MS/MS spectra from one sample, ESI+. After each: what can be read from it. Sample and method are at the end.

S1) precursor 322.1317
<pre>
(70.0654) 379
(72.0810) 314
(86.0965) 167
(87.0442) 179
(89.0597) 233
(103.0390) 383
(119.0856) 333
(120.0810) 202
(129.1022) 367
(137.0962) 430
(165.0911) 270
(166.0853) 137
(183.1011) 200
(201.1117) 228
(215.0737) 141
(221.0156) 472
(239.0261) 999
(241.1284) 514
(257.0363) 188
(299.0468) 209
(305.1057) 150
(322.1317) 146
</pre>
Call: C13H24NO6S+; most likely C13H23NO6S as [M+H]+. No structure assigned. Likely class: Carboxylic acids and derivatives. A better scan would help confirm this. RT = 2.6 min.
Peaks: 70.0654 C4H8N+; 72.0810 C4H10N+; 86.0965 C5H12N+; 87.0442 C4H7O2+; 89.0597 C4H9O2+; 103.0390 C4H7O3+; 119.0856 C9H11+; 120.0810 C8H10N+; 137.0962 C9H13O+ (loss of C4H11NO5S); 165.0911 C10H13O2+ (loss of C3H11NO4S); 166.0853 C9H12NO2+ (loss of C4H12O4S); 183.1011 C10H15O3+ (loss of C3H9NO3S); 201.1117 C10H17O4+ (loss of C3H7NO2S); 215.0737 C10H15O3S+ (loss of C3H9NO3); 305.1057 C13H21O6S+ (loss of NH3); 322.1317 precursor
Possible structures for C13H23NO6S [M+H]+ (probability): 12% NC(CSC(CCCCCCC(=O)O)CC(=O)O)C(=O)O (in silico); 88% none of these

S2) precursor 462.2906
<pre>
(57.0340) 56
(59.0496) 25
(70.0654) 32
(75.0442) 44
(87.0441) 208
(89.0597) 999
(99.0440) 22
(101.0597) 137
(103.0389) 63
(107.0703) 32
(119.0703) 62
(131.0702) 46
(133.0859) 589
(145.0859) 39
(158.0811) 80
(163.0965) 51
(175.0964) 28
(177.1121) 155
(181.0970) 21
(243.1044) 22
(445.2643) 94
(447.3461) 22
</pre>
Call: Tentatively OCCOCCOCCOCCOCCOCCOCCOCCOCCOCO or a related isomer (C19H40O11, [M+NH4]+). RT = 2.5 min.
Peaks: 57.0340 C3H5O+; 75.0442 C3H7O2+; 87.0441 C4H7O2+; 89.0597 C4H9O2+; 101.0597 C5H9O2+; 103.0389 C4H7O3+; 119.0703 C5H11O3+; 131.0702 C6H11O3+; 158.0811 C7H12NO3+; 163.0965 C7H15O4+; 177.1121 C8H17O4+; 445.2643 C19H41O11+ (loss of NH3)
Possible structures for C19H40O11 [M+NH4]+ (probability): 8% OCCOCCOCCOCCOCCOCCOCCOCCOCC(O)CO (in silico); 3% OCCOCCOCCOCCOCCOCCOCCOCCOCCOCO; 89% none of these

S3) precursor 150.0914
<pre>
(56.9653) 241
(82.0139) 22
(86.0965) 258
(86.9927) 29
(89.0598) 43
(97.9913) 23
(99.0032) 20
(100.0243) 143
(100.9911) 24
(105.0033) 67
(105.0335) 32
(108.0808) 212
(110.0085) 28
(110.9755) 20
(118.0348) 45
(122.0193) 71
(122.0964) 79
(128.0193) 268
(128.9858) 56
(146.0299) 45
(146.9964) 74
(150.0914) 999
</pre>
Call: Tentative composition C9H12NO+. RT = 2.6 min

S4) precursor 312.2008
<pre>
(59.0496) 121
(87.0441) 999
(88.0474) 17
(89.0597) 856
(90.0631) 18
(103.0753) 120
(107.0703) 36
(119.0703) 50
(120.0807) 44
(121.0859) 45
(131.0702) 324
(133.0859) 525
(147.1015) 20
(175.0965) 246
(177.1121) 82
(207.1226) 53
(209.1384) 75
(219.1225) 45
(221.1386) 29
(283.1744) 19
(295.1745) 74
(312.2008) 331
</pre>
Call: C13H30NO7+; most likely C13H26O7 as [M+NH4]+. No structure assigned. RT = 2.5 min.
Peaks: 59.0496 C3H7O+; 87.0441 C4H7O2+; 89.0597 C4H9O2+; 103.0753 C5H11O2+; 119.0703 C5H11O3+ (loss of C8H19NO4); 121.0859 C5H13O3+ (loss of C8H17NO4); 131.0702 C6H11O3+ (loss of C7H19NO4); 177.1121 C8H17O4+ (loss of C5H13NO3); 207.1226 C9H19O5+ (loss of C4H11NO2); 209.1384 C9H21O5+ (loss of C4H9NO2); 219.1225 C10H19O5+ (loss of C3H11NO2); 295.1745 C13H27O7+ (loss of NH3); 312.2008 precursor
Possible structures for C13H26O7 [M+NH4]+ (probability): 29% COCCOCCOCCOCCOCCC(=O)OC; 4% OCCOCCOCCOCCOCCOCC1CO1; 4% COCCOCCOCCOCCOCCOCC=O; 63% none of these

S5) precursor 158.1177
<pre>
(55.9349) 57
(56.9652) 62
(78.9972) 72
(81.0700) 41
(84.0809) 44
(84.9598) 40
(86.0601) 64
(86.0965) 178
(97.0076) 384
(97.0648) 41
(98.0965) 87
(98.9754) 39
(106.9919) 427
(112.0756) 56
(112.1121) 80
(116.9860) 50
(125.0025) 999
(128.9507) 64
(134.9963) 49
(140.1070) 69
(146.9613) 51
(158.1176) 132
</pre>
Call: Tentative composition C8H16NO2+. Much of the strong signal is not assigned to this ion. RT = 2.6 min

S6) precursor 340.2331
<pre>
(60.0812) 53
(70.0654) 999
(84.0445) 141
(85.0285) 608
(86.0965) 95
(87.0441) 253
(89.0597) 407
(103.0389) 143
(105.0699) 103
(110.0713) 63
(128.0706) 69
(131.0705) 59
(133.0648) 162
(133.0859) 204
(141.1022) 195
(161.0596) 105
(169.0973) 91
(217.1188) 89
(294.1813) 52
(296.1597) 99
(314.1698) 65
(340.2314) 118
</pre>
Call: Tentative composition C15H34NO7+. Another ion of the same compound would help confirm this. RT = 2.5 min.
Peaks: 60.0812 C3H10N+; 70.0654 C4H8N+; 84.0445 C4H6NO+; 85.0285 C4H5O2+; 86.0965 C5H12N+; 87.0441 C4H7O2+; 89.0597 C4H9O2+; 103.0389 C4H7O3+; 105.0699 C8H9+; 128.0706 C6H10NO2+; 131.0705 C6H11O3+; 133.0648 C9H9O+; 161.0596 C10H9O2+ (loss of C5H25NO5); 340.2314 precursor

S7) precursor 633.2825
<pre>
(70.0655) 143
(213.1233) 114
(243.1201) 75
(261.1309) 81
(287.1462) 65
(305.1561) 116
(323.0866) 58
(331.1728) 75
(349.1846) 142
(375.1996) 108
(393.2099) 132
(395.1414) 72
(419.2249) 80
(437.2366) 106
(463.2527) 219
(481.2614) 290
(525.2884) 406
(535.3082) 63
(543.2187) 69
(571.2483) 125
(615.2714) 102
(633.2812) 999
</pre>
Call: Neutral losses: H2O to 615.2714, H3PO4 to 535.3082. By mass alone: 70.0655 C4H8N+. Possible markers: 70.0655 (proline immonium). Ranked ion formulas (unconfirmed): C32H45N2O9S+ (96% of fragment height). RT = 2.6 min

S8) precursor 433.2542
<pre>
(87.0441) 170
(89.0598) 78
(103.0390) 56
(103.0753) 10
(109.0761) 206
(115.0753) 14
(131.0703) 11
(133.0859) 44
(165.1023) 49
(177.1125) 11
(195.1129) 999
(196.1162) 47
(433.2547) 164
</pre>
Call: Tentative composition C20H37N2O8+. Another ion of the same compound would help confirm this. RT = 2.6 min.
Peaks: 87.0441 C4H7O2+; 89.0598 C4H9O2+; 103.0390 C4H7O3+; 109.0761 C6H9N2+; 165.1023 C9H13N2O+; 195.1129 C10H15N2O2+; 433.2547 precursor

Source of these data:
Organism: Homo sapiens
Mass spectrometer: Q Exactive
Study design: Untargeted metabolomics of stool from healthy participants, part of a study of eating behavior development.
Sample: method: C18 RP-UHPLC, Q Exactive, positive mode; extract: ethanol-water (9:1); clinical group: healthy; material: stool
Data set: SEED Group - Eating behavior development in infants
